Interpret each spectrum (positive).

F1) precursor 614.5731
strong (>30%): 579.5328 [C37H71O4+]
medium (5-30%): 313.2726 [C19H37O3+] 341.3049 [C21H41O3+] 614.5724 [C37H76NO5+ precursor]
-> C37H76NO5+; most likely C37H72O5 as [M+NH4]+. No structure assigned. Retention 503 s.

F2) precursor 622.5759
strong (>30%): 264.2688 [C18H34N+] 339.2895 [C21H39O3+] 604.6002
medium (5-30%): 266.2848 [C18H36N+] 282.2793 [C18H36NO+] 586.5914
weak (<5%): 292.3000 [C20H38N+]
-> The ion is C39H76NO4+. Retention 504 s.

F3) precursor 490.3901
strong (>30%): 100.1132 [C6H14N+] 490.3900 [C30H52NO4+ precursor]
medium (5-30%): 391.2852 [C24H39O4+]
weak (<5%): 83.0911
-> C30H52NO4+; most likely C30H51NO4 as [M+H]+. No structure assigned. Retention 508 s.

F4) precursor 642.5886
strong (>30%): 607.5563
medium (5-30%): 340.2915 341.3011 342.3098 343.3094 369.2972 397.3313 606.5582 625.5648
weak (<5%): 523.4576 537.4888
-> Precursor loses H2O + NH3 to 607.5563. Formula candidates: C41H76N3O2+ (63% of fragment height). Under C41H76N3O2+: fragments: 625.5648 C41H73N2O2+, 607.5563 C41H71N2O+, 343.3094 C23H39N2+, 342.3098 C19H40N3O2+. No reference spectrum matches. Retention 509 s.

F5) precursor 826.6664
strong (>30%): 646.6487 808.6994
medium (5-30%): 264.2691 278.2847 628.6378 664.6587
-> Ion formula probably C48H93NO7P+. This ion alone may not settle the call. Retention 510 s.

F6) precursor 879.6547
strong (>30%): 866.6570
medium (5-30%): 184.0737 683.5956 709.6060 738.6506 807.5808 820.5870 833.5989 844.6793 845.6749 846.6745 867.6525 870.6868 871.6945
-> Precursor loses H2S to 845.6749, C3H9N to 820.5870. Formula: undetermined. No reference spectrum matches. Retention 523 s.

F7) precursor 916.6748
strong (>30%): 916.6727 [C52H96NNaO8P+ precursor]
medium (5-30%): 733.6090 857.6000 [C49H87NaO8P+] 858.6902
weak (<5%): 184.0722 711.6154 821.4590 881.7411
-> Ion formula probably C52H96NNaO8P+. This ion alone may not settle the call. Retention 527 s.

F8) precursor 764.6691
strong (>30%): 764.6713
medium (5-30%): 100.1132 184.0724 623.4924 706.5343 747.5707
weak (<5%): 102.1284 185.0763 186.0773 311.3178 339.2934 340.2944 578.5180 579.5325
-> By mass alone: 102.1284 C6H16N+, 100.1132 C6H14N+. Formula: undetermined. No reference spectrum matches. Retention 532 s.

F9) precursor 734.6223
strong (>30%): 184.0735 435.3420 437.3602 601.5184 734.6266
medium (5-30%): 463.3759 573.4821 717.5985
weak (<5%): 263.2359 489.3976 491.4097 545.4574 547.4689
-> Precursor loses NH3 to 717.5985. Formula candidates: C43H85NNaO6+ (91% of fragment height). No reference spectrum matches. Retention 534 s.

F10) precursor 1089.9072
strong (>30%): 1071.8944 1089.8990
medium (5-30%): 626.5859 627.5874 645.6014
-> Ion formula probably C66H122NO10+. The selected precursor is its M+1 isotope peak. Retention 571 s.

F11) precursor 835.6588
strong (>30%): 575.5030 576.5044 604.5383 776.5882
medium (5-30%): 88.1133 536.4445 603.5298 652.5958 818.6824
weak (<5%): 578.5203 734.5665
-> Precursor loses C3H9N to 776.5882. By mass alone: 88.1133 C5H14N+. Formula: undetermined. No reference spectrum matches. Retention 572 s.

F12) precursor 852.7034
strong (>30%): 852.7032 [C54H94NO6+ precursor]
medium (5-30%): 579.4984 [C36H67O5+] 597.4913 [C39H65O4+] 770.6403 [C52H84NO3+]
weak (<5%): 553.4174 555.4438 [C36H59O4+] 557.4562 [C36H61O4+] 585.4880 [C38H65O4+] 587.4933 595.4820 711.6289 [C47H83O4+] 793.5640 817.6629 835.6823 [C54H91O6+]
-> Ion formula probably C54H94NO6+. Retention 573 s.

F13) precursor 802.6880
strong (>30%): 802.6855 [C50H92NO6+ precursor]
medium (5-30%): 339.2881 [C21H39O3+] 366.3739 [C24H48NO+] 505.4258 [C32H57O4+] 547.4717 [C35H63O4+] 573.4869 [C37H65O4+] 601.5182 [C39H69O4+] 661.6088 [C43H81O4+] 687.6232
weak (<5%): 184.0731 503.4081 [C32H55O4+] 531.4367 545.4562 [C35H61O4+] 561.4828
-> The ion is C50H92NO6+. Class: Glycerolipids. Retention 574 s.

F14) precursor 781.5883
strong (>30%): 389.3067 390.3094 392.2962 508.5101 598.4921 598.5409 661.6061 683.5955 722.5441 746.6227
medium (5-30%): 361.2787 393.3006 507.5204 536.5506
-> Formula: undetermined. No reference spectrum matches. Retention 664 s.

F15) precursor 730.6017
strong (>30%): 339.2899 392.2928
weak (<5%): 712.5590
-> Formula candidates: C45H80NO6+ (100% of fragment height). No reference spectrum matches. Retention 667 s.

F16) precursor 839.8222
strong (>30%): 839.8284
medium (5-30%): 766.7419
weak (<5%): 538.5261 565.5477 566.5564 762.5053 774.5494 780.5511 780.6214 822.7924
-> Ion formula probably C53H108NO5+. The selected precursor is its M+1 isotope peak. Retention 672 s.

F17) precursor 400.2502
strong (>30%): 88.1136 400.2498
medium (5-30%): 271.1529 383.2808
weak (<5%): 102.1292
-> Formula candidates: C21H38NO4S+ (60% of fragment height). The first would be C21H37NO4S as [M+H]+. Under C21H38NO4S+: peaks explained: 271.1529 C18H23S+, 102.1292 C6H16N+, 88.1136 C5H14N+. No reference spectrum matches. Retention 746 s.

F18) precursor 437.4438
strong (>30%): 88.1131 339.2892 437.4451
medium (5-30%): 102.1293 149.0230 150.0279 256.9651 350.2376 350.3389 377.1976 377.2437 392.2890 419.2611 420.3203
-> By mass alone: 102.1293 C6H16N+, 88.1131 C5H14N+. Formula: undetermined. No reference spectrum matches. Retention 766 s.

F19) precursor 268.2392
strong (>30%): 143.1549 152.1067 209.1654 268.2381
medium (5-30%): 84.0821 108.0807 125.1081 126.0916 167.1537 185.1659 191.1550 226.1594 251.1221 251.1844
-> Precursor loses C3H9N to 209.1654. By mass alone: 143.1549 C8H19N2+, 125.1081 C7H13N2+, 108.0807 C7H10N+, 84.0821 C5H10N+. Often a marker: 84.0821 (lysine or pipecolate immonium); isomers are possible. Formula candidates: C15H30N3O+ (68% of fragment height). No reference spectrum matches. Retention 911 s.

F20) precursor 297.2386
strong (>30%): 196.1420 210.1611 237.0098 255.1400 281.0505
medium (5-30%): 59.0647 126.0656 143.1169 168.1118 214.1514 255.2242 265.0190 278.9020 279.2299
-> Precursor loses H2O to 279.2299. Formula: undetermined. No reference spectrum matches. Retention 940 s.

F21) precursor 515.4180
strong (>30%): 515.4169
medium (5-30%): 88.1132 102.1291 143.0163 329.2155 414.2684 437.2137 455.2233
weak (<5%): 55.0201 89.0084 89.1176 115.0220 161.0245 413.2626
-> By mass alone: 102.1291 C6H16N+, 88.1132 C5H14N+. Formula: undetermined. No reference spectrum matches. Retention 967 s.

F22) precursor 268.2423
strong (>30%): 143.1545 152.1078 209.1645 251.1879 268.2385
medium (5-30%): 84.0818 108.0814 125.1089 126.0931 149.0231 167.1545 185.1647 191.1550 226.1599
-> Formula: undetermined. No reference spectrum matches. Retention 1018 s.

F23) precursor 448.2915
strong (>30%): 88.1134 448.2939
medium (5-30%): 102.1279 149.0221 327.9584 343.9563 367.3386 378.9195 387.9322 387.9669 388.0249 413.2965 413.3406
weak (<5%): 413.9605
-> By mass alone: 102.1279 C6H16N+, 88.1134 C5H14N+. Formula: undetermined. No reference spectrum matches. Retention 1037 s.

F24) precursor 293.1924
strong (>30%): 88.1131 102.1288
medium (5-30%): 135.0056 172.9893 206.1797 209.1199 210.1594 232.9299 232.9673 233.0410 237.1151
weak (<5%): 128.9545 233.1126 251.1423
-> By mass alone: 102.1288 C6H16N+, 88.1131 C5H14N+. Formula: undetermined. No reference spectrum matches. Retention 1047 s.

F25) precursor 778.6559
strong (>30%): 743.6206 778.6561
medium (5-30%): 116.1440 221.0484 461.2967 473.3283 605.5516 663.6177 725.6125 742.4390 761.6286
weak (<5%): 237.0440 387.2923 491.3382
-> Precursor loses NH3 to 761.6286, H2O + NH3 to 743.6206. By mass alone: 116.1440 C7H18N+. Formula: undetermined. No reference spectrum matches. Retention 1048 s.

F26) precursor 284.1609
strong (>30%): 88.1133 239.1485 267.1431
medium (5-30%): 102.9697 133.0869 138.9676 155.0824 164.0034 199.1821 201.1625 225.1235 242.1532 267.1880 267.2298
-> Precursor loses C2H2O to 242.1532. By mass alone: 88.1133 C5H14N+. Formula: undetermined. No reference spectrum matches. Retention 1107 s.

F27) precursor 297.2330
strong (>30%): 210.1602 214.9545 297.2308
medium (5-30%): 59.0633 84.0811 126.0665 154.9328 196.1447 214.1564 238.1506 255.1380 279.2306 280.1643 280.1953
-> By mass alone: 84.0811 C5H10N+. Often a marker: 84.0811 (lysine or pipecolate immonium); isomers are possible. Formula: undetermined. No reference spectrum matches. Retention 1125 s.

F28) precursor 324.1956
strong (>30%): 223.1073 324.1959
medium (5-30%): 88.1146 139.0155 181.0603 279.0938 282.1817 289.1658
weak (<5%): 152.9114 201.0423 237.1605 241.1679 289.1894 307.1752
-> Formula: undetermined. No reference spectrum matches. Retention 1147 s.

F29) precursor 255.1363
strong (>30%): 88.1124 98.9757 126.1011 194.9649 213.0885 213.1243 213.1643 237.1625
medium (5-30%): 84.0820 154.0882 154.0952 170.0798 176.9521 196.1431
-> By mass alone: 88.1124 C5H14N+, 84.0820 C5H10N+. Often a marker: 84.0820 (lysine or pipecolate immonium); isomers are possible. Formula: undetermined. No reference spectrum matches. Retention 1180 s.

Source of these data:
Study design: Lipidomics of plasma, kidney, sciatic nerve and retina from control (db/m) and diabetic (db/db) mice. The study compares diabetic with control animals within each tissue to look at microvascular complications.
This injection: run type: pooled QC
Data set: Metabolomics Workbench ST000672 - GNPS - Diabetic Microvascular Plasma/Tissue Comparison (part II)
